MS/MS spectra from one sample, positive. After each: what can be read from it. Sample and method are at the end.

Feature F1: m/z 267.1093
	70.0649 / 33 <C4H8N+ (C7H12KNO3 lost)>
	72.0801 / 6 <C4H10N+ (C7H10KNO3 lost)>
	84.0448 / 9 <C4H6NO+ (C7H14KNO2 lost)>
	86.0962 / 7 <C5H12N+ (C6H8KNO3 lost)>
	130.0487 / 10 <C5H8NO3+ (C6H12KN lost)>
	211.1440 / 20
	227.1013 / 5
	256.1135 / 7
	267.1098 / 100 <precursor>
-> C11H20KN2O3+; most likely C11H20N2O3 as [M+K]+. No structure assigned. This ion alone may not settle the call. Retention 3.9 min.

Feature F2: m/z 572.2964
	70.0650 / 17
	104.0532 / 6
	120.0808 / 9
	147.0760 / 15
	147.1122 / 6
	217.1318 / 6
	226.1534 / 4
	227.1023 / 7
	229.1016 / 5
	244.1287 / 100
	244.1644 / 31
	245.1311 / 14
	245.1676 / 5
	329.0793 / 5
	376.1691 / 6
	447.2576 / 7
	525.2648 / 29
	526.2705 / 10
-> Low-mass fragments fit 147.1122 C6H15N2O2+, 147.0760 C5H11N2O3+, 70.0650 C4H8N+. Commonly read as 70.0650 (proline immonium), though other structures fit. Retention 3.9 min.

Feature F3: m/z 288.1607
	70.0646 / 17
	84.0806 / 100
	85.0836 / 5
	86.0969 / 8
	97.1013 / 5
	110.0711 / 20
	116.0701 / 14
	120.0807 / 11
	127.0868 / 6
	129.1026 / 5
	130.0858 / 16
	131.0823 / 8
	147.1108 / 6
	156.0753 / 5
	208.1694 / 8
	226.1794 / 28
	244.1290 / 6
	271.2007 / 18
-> Low-mass fragments fit 129.1026 C6H13N2O+, 127.0868 C6H11N2O+, 116.0701 C5H10NO2+, 86.0969 C5H12N+, 84.0806 C5H10N+, 70.0646 C4H8N+. Commonly read as 84.0806 (lysine or pipecolate immonium), 70.0646 (proline immonium), though other structures fit. Ranked ion formulas (unconfirmed): C14H26NO3S+ 0.11. Retention 3.9 min.

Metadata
Species: Burkholderia
Mass spectrometer: impact
Time: 48 h
Medium: LB
Strain: Burkholderia multivorans CF-2
Extract: solid-phase extraction
Dataset: Burkholderia trimethoprim LB
